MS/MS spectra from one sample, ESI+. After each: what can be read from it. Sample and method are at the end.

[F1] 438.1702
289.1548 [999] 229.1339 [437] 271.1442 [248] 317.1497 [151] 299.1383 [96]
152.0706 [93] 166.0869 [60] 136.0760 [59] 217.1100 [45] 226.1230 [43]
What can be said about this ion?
Fragments with one fitting formula: 166.0869 C9H12NO2+, 152.0706 C8H10NO2+, 136.0760 C8H10NO+. Formula candidates: C20H28N3O6S+ (96% of fragment height). Top candidate: [M+H]+ of C20H27N3O6S. RT 2.4 min.

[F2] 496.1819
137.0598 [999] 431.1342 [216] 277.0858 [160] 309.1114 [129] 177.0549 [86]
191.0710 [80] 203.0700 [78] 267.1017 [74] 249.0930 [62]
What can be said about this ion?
Tentative composition C23H30NO11+. This scan alone may not settle the call. RT 2.4 min.

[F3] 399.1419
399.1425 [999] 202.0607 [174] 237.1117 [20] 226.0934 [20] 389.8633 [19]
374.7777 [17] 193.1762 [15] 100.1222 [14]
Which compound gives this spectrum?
Tentative composition C20H24NaO7+. RT 2.5 min.
Chance of each structure for C20H24O7 [M+Na]+: COc1cc(C(O)C(CO)Oc2ccc(C=CCO)cc2OC)ccc1O 0.06 | CC=Cc1cc(O)c(OC(C)C(O)c2cc(O)c(O)c(OC)c2)c(OC)c1 (in silico) 0.04 | other 0.90

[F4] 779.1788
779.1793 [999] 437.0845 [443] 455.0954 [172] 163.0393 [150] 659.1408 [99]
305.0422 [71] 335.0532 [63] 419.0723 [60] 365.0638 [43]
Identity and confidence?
Tentatively Isovitexin 7-O-(6'''-caffeoyl)-glucopyranoside, O=C(C=Cc1ccc(O)c(O)c1)OCC1OC(Oc2cc3oc(-c4ccc(O)cc4)cc(=O)c3c(O)c2C2OC(CO)C(O)C(O)C2O)C(O)C(O)C1O or a related isomer (C36H36O18, [M+Na]+). RT 2.5 min.
Chance of each structure for C36H36O18 [M+Na]+: Isovitexin 7-O-(6'''-caffeoyl)-glucopyranoside, O=C(C=Cc1ccc(O)c(O)c1)OCC1OC(Oc2cc3oc(-c4ccc(O)cc4)cc(=O)c3c(O)c2C2OC(CO)C(O)C(O)C2O)C(O)C(O)C1O 0.13 | O=C(C=Cc1ccc(O)c(O)c1)OCC1OC(OC2C(c3c(O)cc4oc(-c5ccc(O)cc5)cc(=O)c4c3O)OC(CO)C(O)C2O)C(O)C(O)C1O 0.06 | other 0.81

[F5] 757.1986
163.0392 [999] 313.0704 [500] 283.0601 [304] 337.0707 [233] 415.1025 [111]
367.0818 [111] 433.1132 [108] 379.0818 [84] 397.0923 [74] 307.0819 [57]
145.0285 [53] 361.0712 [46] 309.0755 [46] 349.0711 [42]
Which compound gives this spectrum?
Tentatively O=C(C=Cc1ccc(O)c(O)c1)OCC1OC(OC2C(c3c(O)cc4oc(-c5ccc(O)cc5)cc(=O)c4c3O)OC(CO)C(O)C2O)C(O)C(O)C1O or a related isomer (C36H36O18, [M+H]+). RT 2.5 min.
Chance of each structure for C36H36O18 [M+H]+: O=C(C=Cc1ccc(O)c(O)c1)OCC1OC(OC2C(c3c(O)cc4oc(-c5ccc(O)cc5)cc(=O)c4c3O)OC(CO)C(O)C2O)C(O)C(O)C1O 0.23 | Isovitexin 7-O-(6'''-caffeoyl)-glucopyranoside, O=C(C=Cc1ccc(O)c(O)c1)OCC1OC(Oc2cc3oc(-c4ccc(O)cc4)cc(=O)c3c(O)c2C2OC(CO)C(O)C(O)C2O)C(O)C(O)C1O 0.08 | other 0.69

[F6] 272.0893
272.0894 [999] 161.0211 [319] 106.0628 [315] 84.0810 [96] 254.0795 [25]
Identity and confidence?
Ion C13H15NNaO4+, likely [M+Na]+ of C13H15NO4; structure open. RT 2.5 min.
Chance of each structure for C13H15NO4 [M+Na]+: 1-(3-hydroxybenzoyl)piperidine-2-carboxylic acid, O=C(O)C1CCCCN1C(=O)c1cccc(O)c1 0.17 | other 0.83

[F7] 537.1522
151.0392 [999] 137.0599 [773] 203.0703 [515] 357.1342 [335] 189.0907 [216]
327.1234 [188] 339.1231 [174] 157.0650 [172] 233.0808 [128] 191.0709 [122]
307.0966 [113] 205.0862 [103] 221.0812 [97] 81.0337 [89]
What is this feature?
Fragments with one fitting formula: 81.0337 C5H5O+. Formula candidates: C25H30O11P+ (100% of fragment height). RT 2.6 min.

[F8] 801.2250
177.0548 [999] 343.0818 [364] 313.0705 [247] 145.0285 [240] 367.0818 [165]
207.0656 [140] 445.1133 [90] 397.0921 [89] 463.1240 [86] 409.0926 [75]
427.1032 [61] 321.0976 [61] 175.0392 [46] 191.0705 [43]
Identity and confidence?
Tentatively 6'''-O-Sinapoylsaponarin, COc1cc(C=CC(=O)OCC2OC(Oc3cc4oc(-c5ccc(O)cc5)cc(=O)c4c(O)c3C3OC(CO)C(O)C(O)C3O)C(O)C(O)C2O)cc(OC)c1O or a related isomer (C38H40O19, [M+H]+). Likely class: Flavonoids. RT 2.6 min.
Chance of each structure for C38H40O19 [M+H]+: 6'''-O-Sinapoylsaponarin, COc1cc(C=CC(=O)OCC2OC(Oc3cc4oc(-c5ccc(O)cc5)cc(=O)c4c(O)c3C3OC(CO)C(O)C(O)C3O)C(O)C(O)C2O)cc(OC)c1O 0.14 | 2''-O-(6-sinapoylglucosyl)isovitexin, COc1cc(C=CC(=O)OCC2OC(OC3C(c4c(O)cc5oc(-c6ccc(O)cc6)cc(=O)c5c4O)OC(CO)C(O)C3O)C(O)C(O)C2O)cc(OC)c1O 0.09 | other 0.77

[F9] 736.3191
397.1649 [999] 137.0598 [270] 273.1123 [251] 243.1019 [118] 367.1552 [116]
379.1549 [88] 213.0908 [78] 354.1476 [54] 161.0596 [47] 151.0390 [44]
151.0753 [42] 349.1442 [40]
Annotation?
Formula candidates: C36H50NO15+ (100% of fragment height). Top candidate: [M+NH4]+ of C36H46O15. RT 2.7 min.

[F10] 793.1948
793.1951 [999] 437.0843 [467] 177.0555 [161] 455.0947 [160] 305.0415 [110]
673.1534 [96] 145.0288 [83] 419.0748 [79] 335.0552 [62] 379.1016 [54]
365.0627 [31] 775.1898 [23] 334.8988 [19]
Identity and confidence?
Tentatively 6'''-Feruloylsaponarin, COc1cc(C=CC(=O)OCC2OC(Oc3cc4oc(-c5ccc(O)cc5)cc(=O)c4c(O)c3C3OC(CO)C(O)C(O)C3O)C(O)C(O)C2O)ccc1O or a related isomer (C37H38O18, [M+Na]+). Likely class: Flavonoids. RT 2.7 min.
Chance of each structure for C37H38O18 [M+Na]+: 2''-O-(6-feruloylglucosyl)isovitexin, COc1cc(C=CC(=O)OCC2OC(OC3C(c4c(O)cc5oc(-c6ccc(O)cc6)cc(=O)c5c4O)OC(CO)C(O)C3O)C(O)C(O)C2O)ccc1O 0.27 | 6'''-Feruloylsaponarin, COc1cc(C=CC(=O)OCC2OC(Oc3cc4oc(-c5ccc(O)cc5)cc(=O)c4c(O)c3C3OC(CO)C(O)C(O)C3O)C(O)C(O)C2O)ccc1O 0.12 | other 0.61

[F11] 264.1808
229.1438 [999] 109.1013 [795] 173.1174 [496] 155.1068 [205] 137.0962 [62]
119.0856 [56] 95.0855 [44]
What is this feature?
Losses from the precursor: H2O + NH3 to 229.1438, C3H9NO2 to 173.1174. Tentatively the lipid MG 9:1;O (C12H22O5, [M+NH4]+). RT 2.7 min.

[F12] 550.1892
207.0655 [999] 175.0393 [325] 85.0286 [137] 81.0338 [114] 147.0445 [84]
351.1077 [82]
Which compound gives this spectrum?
Fragments with one fitting formula: 85.0286 C4H5O2+, 81.0338 C5H5O+. RT 2.7 min.

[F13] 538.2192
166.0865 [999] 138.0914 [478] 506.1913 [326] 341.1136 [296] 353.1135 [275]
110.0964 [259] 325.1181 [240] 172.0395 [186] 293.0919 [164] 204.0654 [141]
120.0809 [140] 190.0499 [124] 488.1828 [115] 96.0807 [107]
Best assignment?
Losses from the precursor: CH4O to 506.1913. Peaks explained: 506.1913 C27H28N3O7+, 353.1135 C19H17N2O5+, 341.1136 C18H17N2O5+, 166.0865 C9H12NO2+, 138.0914 C8H12NO+, 110.0964 C7H12N+. Ion C28H32N3O8+, likely [M+H]+ of C28H31N3O8; structure open. RT 2.8 min.

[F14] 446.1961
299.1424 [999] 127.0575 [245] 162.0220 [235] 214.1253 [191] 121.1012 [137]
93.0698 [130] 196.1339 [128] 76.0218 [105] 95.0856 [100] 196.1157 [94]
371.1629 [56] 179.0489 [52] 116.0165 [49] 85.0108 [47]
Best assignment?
Tentative composition C19H32N3O7S+. RT 2.8 min.

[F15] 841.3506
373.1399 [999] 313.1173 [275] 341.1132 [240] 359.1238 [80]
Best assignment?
Tentative composition C41H53N4O15+. This scan alone may not settle the call. RT 2.8 min.

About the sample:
Sample origin: Cucumis melo
Instrument: Q Exactive
Material: stem 1
Treatment: Pseudomonas 1606 and 3610 together
Title: bacterized plants
Keywords: Bacterized plants
